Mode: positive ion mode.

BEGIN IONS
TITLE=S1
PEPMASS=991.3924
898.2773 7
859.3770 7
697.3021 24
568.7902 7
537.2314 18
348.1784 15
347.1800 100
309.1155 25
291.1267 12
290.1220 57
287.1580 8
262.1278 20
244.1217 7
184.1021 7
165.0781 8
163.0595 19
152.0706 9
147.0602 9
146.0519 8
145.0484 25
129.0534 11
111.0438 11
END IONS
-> By mass alone: 152.0706 C8H10NO2+, 111.0438 C6H7O2+. RT 2.4 min.

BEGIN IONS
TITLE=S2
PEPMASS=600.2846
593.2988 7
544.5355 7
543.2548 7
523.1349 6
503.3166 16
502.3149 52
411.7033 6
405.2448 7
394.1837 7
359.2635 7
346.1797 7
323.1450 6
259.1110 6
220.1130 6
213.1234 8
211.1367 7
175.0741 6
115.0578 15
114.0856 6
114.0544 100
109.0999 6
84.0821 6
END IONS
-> By mass alone: 114.0544 C5H8NO2+, 109.0999 C8H13+. RT 3.7 min.

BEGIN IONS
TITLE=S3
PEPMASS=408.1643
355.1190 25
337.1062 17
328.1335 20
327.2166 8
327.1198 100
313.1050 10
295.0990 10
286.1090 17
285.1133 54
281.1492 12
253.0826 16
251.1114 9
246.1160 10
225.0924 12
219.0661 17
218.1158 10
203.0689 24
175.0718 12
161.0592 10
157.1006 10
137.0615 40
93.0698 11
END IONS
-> Tentative composition C20H26NO8+. RT 3.8 min.

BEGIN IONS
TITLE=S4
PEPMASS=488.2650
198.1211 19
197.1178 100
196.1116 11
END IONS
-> Tentative composition C27H38NO7+. A better scan would help confirm this. RT 4.5 min.

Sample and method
Sample origin: Mus musculus
Acquired on: impact
Health: healthy
Extract: methanol-water (1:1)
Method: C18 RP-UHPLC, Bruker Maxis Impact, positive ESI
Material: caecum tissue
Data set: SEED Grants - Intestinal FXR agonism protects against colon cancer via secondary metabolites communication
Tags: SEED Grants, Mouse, GNPS, Metabolomics
